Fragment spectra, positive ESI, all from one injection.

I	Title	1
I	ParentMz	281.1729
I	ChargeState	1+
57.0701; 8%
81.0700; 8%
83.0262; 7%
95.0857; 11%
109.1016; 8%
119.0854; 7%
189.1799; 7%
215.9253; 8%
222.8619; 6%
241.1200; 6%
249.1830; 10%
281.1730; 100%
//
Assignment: Likely formula C14H26O4 ([M+Na]+, ion C14H26NaO4+). RT 1781 s.

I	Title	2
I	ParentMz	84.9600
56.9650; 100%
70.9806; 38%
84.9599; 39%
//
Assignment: Likely calcium adduct ion: CaCHO2+. RT 1765 s.

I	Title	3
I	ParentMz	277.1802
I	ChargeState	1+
57.0700; 62% [C4H9+]
119.0493; 6% [C8H7O+ (loss of C9H18O2)]
147.0441; 50% [C9H7O2+ (loss of C8H18O)]
165.0549; 28% [C9H9O3+ (loss of C8H16)]
179.1069; 23% [C11H15O2+ (loss of C6H10O)]
203.1067; 9% [C13H15O2+ (loss of C4H10O)]
219.1397; 4%
221.1175; 12% [C13H17O3+ (loss of C4H8)]
235.1695; 100% [C15H23O2+ (loss of C2H2O)]
277.1803; 70% [precursor]
//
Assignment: Likely formula C17H24O3 ([M+H]+, ion C17H25O3+). RT 1792 s.
Ranked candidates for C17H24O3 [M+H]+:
  (2,6-ditert-butyl-4-formylphenyl) acetate, CC(=O)Oc1c(C(C)(C)C)cc(C=O)cc1C(C)(C)C 0.38
  (2,4-ditert-butyl-6-formylphenyl) acetate, CC(=O)Oc1c(C=O)cc(C(C)(C)C)cc1C(C)(C)C 0.05
  (3,6-ditert-butyl-2-formylphenyl) acetate, CC(=O)Oc1c(C(C)(C)C)ccc(C(C)(C)C)c1C=O 0.03
  CC(=O)OC=C1C=C(C(C)(C)C)C(=O)C(C(C)(C)C)=C1 0.03
  other 0.51

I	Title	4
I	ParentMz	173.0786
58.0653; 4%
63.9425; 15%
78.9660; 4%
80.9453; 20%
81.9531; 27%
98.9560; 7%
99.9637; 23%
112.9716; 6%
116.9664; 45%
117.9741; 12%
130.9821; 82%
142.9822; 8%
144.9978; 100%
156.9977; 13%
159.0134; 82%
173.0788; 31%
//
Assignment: Ion formula probably C6H14NaO4+. Much of the strong signal is not assigned to this ion. RT 1800 s.

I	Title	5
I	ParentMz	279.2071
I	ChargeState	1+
57.0701; 14% [C4H9+]
73.0398; 4% [C2H5N2O+]
163.1119; 14% [C11H15O+ (loss of C5H12N2O)]
219.1746; 100% [C15H23O+ (loss of CH4N2O)]
//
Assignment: Likely formula C16H26N2O2 ([M+H]+, ion C16H27N2O2+). Class: Benzene and substituted derivatives. RT 1797 s.
Ranked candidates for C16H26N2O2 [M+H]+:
  CN(Cc1cc(C(C)(C)C)c(O)c(C(C)(C)C)c1)N=O (in silico) 0.14
  (3,5-ditert-butyl-4-hydroxyphenyl)methylurea, CC(C)(C)c1cc(CNC(N)=O)cc(C(C)(C)C)c1O 0.11
  other 0.75

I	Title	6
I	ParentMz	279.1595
57.0701; 23% [C4H9+]
121.0286; 8% [C7H5O2+ (loss of C9H18O2)]
149.0234; 100% [C8H5O3+ (loss of C8H18O)]
163.0392; 4% [C9H7O3+ (loss of C7H16O)]
163.1120; 8% [C11H15O+ (loss of C5H8O3)]
219.1747; 50%
//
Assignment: Tentatively Diisobutyl phthalate, CC(C)COC(=O)c1ccccc1C(=O)OCC(C)C or a related isomer (C16H22O4, [M+H]+). RT 1803 s.
Ranked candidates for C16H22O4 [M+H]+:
  Dibutyl phthalate, CCCCOC(=O)c1ccccc1C(=O)OCCCC 0.30
  Diisobutyl phthalate, CC(C)COC(=O)c1ccccc1C(=O)OCC(C)C 0.09
  Di-tert-butyl phthalate, CC(C)(C)OC(=O)c1ccccc1C(=O)OC(C)(C)C 0.06
  other 0.55

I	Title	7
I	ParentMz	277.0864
93.0700; 6%
165.0701; 35% [C13H9+ (loss of C5H4O3)]
177.0700; 17% [C14H9+ (loss of C4H4O3)]
195.0806; 11% [C14H11O+ (loss of C4H2O2)]
205.0650; 61% [C15H9O+ (loss of C3H4O2)]
205.0763; 39%
221.0601; 8% [C15H9O2+ (loss of C3H4O)]
249.0548; 100% [C16H9O3+ (loss of C2H4)]
//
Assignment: Ion formula probably C18H13O3+. RT 1801 s.
Ranked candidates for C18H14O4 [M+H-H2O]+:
  5-ethoxycarbonylphenanthrene-4-carboxylic acid, CCOC(=O)c1cccc2ccc3cccc(C(=O)O)c3c12 0.33
  other 0.67

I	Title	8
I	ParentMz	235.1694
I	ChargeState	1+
57.0701; 50% [C4H9+ (loss of C11H14O2)]
123.0442; 3% [C7H7O2+ (loss of C8H16)]
179.1069; 34% [C11H15O2+ (loss of C4H8)]
235.1695; 100% [precursor]
//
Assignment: [M+H]+ of C15H22O2, probably 3,5-Ditert-butyl-4-hydroxybenzaldehyde, CC(C)(C)c1cc(C=O)cc(C(C)(C)C)c1O. RT 1794 s.
Ranked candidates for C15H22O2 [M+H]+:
  3,5-Ditert-butyl-4-hydroxybenzaldehyde, CC(C)(C)c1cc(C=O)cc(C(C)(C)C)c1O 0.88
  3,5-Di-tert-butylsalicylaldehyde, CC(C)(C)c1cc(C=O)c(O)c(C(C)(C)C)c1 0.06
  other 0.06

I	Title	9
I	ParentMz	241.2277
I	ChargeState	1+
55.0544; 42% [C4H7+ (loss of C10H22N2O)]
57.0701; 19% [C4H9+ (loss of C10H20N2O)]
61.0399; 18%
67.0545; 19% [C5H7+ (loss of C9H22N2O)]
69.0701; 87% [C5H9+ (loss of C9H20N2O)]
73.0399; 100% [C2H5N2O+ (loss of C12H24)]
79.0545; 15% [C6H7+ (loss of C8H22N2O)]
81.0313; 17%
81.0701; 31% [C6H9+ (loss of C8H20N2O)]
83.0858; 32% [C6H11+ (loss of C8H18N2O)]
93.0701; 27% [C7H9+ (loss of C7H20N2O)]
95.0857; 26% [C7H11+ (loss of C7H18N2O)]
97.1014; 26% [C7H13+ (loss of C7H16N2O)]
107.0857; 13% [C8H11+ (loss of C6H18N2O)]
109.1014; 16% [C8H13+ (loss of C6H16N2O)]
121.1012; 29% [C9H13+ (loss of C5H16N2O)]
139.1120; 18% [C9H15O+ (loss of C5H14N2)]
241.2277; 42% [precursor]
//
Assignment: Ion formula probably C14H29N2O+. RT 1791 s.

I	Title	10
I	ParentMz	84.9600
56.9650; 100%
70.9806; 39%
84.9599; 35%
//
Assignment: Likely calcium adduct ion: CaCHO2+. RT 1763 s.

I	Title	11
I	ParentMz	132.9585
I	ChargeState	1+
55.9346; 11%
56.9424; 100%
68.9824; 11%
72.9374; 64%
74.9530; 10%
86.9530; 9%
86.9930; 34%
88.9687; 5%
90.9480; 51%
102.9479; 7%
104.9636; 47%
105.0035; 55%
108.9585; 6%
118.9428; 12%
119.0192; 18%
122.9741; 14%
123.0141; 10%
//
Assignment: Likely inorganic or metal-containing ion. RT 1786 s.

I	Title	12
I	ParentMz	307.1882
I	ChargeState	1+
58.9108; 4%
83.0139; 5% [C4H3O2+]
149.8373; 5%
179.0192; 5%
199.1658; 5%
219.1744; 24% [C15H23O+ (loss of CH5NaO3)]
307.1883; 100% [precursor]
//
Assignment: Ion formula probably C16H28NaO4+. RT 1800 s.

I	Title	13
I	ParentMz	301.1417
93.0701; 12% [C7H9+]
95.0857; 11% [C7H11+]
105.0701; 16% [C8H9+ (loss of C8H13NaO4)]
107.0857; 11% [C8H11+ (loss of C8H11NaO4)]
109.1014; 22% [C8H13+ (loss of C8H9NaO4)]
119.0857; 13% [C9H11+ (loss of C7H11NaO4)]
121.1012; 14% [C9H13+ (loss of C7H9NaO4)]
133.1014; 27% [C10H13+ (loss of C6H9NaO4)]
135.1170; 12% [C10H15+ (loss of C6H7NaO4)]
143.0857; 13% [C11H11+ (loss of C5H11NaO4)]
147.1169; 26% [C11H15+ (loss of C5H7NaO4)]
159.1168; 10% [C12H15+ (loss of C4H7NaO4)]
173.1327; 18% [C13H17+ (loss of C3H5NaO4)]
199.1483; 18% [C15H19+ (loss of CH3NaO4)]
240.1874; 15%
255.2108; 100%
283.2062; 13%
301.1415; 52% [precursor]
//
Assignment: Likely formula C16H22O4 ([M+Na]+, ion C16H22NaO4+). RT 1801 s.

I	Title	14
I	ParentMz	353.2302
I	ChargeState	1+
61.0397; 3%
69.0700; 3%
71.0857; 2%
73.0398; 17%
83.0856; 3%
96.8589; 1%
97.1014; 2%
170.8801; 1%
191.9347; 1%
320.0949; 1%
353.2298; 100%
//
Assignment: No annotation. RT 1777 s.

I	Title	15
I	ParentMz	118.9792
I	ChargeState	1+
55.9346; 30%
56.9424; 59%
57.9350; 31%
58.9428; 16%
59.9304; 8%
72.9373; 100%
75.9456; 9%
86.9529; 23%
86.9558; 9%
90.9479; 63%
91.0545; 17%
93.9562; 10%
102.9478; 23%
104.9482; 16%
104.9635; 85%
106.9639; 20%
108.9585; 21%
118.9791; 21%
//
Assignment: Likely inorganic or metal-containing ion. RT 1775 s.

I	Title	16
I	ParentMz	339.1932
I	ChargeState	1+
60.0810; 6%
95.0856; 7% [C7H11+]
95.9924; 5%
107.0857; 8% [C8H11+]
144.9903; 5%
339.1935; 100% [precursor]
//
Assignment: Ion formula probably C20H28NaO3+. This scan alone may not settle the call. RT 1787 s.

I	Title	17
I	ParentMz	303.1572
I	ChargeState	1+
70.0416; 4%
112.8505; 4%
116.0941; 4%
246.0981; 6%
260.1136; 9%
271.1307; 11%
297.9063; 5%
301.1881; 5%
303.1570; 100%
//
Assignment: Ion formula probably C16H24NaO4+. This scan alone may not settle the call. RT 1796 s.

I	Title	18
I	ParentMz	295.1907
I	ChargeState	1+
57.0700; 54% [C4H9+]
73.0286; 23% [C3H5O2+]
83.0857; 16% [C6H11+]
85.0286; 100% [C4H5O2+]
101.0234; 47% [C4H5O3+ (loss of C13H22O)]
119.0857; 13% [C9H11+ (loss of C8H16O4)]
121.1013; 14% [C9H13+ (loss of C8H14O4)]
133.1013; 27% [C10H13+ (loss of C7H14O4)]
137.0599; 22% [C8H9O2+ (loss of C9H18O2)]
139.1119; 28% [C9H15O+ (loss of C8H12O3)]
161.0962; 11% [C11H13O+ (loss of C6H14O3)]
165.0548; 15% [C9H9O3+ (loss of C8H18O)]
175.1119; 41% [C12H15O+ (loss of C5H12O3)]
179.1068; 10% [C11H15O2+ (loss of C6H12O2)]
193.1224; 33% [C12H17O2+ (loss of C5H10O2)]
203.1069; 12%
221.1176; 87% [C13H17O3+ (loss of C4H10O)]
239.1280; 16% [C13H19O4+ (loss of C4H8)]
//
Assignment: Likely formula C17H26O4 ([M+H]+, ion C17H27O4+). RT 1765 s.

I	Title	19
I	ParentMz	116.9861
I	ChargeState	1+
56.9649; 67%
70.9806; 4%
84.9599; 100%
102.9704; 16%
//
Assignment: Likely inorganic or metal-containing ion. RT 1799 s.

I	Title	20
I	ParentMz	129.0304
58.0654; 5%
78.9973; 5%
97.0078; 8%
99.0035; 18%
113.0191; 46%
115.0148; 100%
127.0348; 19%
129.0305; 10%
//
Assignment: Likely magnesium adduct ion: MgC6H5N2+. RT 1800 s.

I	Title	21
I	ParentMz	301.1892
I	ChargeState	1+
83.0218; 5%
95.0858; 4% [C7H11+]
105.0701; 7% [C8H9+ (loss of C8H17N2NaO2)]
109.1014; 9% [C8H13+ (loss of C8H13N2NaO2)]
119.0858; 5% [C9H11+ (loss of C7H15N2NaO2)]
121.1014; 6% [C9H13+ (loss of C7H13N2NaO2)]
133.1014; 10% [C10H13+ (loss of C6H13N2NaO2)]
143.0858; 5% [C11H11+ (loss of C5H15N2NaO2)]
145.1013; 4% [C11H13+ (loss of C5H13N2NaO2)]
147.1170; 10% [C11H15+ (loss of C5H11N2NaO2)]
159.1170; 4% [C12H15+ (loss of C4H11N2NaO2)]
173.1329; 7% [C13H17+ (loss of C3H9N2NaO2)]
185.1327; 4% [C14H17+ (loss of C2H9N2NaO2)]
199.1484; 7% [C15H19+ (loss of CH7N2NaO2)]
240.1876; 5%
255.2109; 41%
283.2063; 4%
301.1891; 100% [precursor]
//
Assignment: Likely formula C16H26N2O2 ([M+Na]+, ion C16H26N2NaO2+). Class: Benzene and substituted derivatives. Another ion of the same compound would help confirm this. RT 1800 s.

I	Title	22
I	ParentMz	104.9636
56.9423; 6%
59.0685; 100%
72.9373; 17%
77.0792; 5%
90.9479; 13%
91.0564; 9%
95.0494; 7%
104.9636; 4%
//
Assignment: Mass differences fit CH4O to 72.9373. RT 1779 s.

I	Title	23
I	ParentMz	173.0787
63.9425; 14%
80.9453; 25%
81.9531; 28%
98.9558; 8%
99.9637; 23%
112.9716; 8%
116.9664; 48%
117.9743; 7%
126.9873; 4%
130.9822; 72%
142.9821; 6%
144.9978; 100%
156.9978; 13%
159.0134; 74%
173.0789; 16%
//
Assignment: Ion formula probably C6H14NaO4+. Much of the strong signal is not assigned to this ion. RT 1770 s.

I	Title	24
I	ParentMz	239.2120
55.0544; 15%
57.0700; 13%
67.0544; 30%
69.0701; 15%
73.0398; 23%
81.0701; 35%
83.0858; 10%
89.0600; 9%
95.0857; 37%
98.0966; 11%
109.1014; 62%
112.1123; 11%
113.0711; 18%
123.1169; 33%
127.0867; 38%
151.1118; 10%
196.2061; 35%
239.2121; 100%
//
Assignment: Ranked ion formulas (unconfirmed): C14H27N2O+ 0.60. Top candidate: [M+H]+ of C14H26N2O. Assuming C14H27N2O+: assigned ions: 196.2061 C13H26N+, 151.1118 C10H15O+, 127.0867 C6H11N2O+, 123.1169 C9H15+, 113.0711 C5H9N2O+, 112.1123 C7H14N+, 109.1014 C8H13+, 98.0966 C6H12N+, 95.0857 C7H11+, 83.0858 C6H11+, 81.0701 C6H9+, 73.0398 C2H5N2O+, 69.0701 C5H9+, 67.0544 C5H7+, 57.0700 C4H9+, 55.0544 C4H7+. Mass differences fit HNCO to 196.2061. RT 1792 s.

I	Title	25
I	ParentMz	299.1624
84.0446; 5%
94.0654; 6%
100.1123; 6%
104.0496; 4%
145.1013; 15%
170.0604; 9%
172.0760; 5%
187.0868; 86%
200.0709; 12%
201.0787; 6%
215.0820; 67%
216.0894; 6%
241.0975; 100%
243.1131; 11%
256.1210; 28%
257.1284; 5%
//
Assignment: The ion is C17H24NaO3+. Another ion of the same compound would help confirm this. RT 1791 s.

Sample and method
Organism: Mus musculus
MS platform: Orbitrap ID-X
Preparation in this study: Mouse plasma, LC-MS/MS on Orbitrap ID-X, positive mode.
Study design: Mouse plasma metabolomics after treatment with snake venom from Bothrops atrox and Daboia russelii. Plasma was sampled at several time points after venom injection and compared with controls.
Material: plasma
Treatment: untreated control
Method: positive mode, Orbitrap ID-X
Project: Snake Metabolomics bothrops Daboia
Tags: Snake Metabolomics
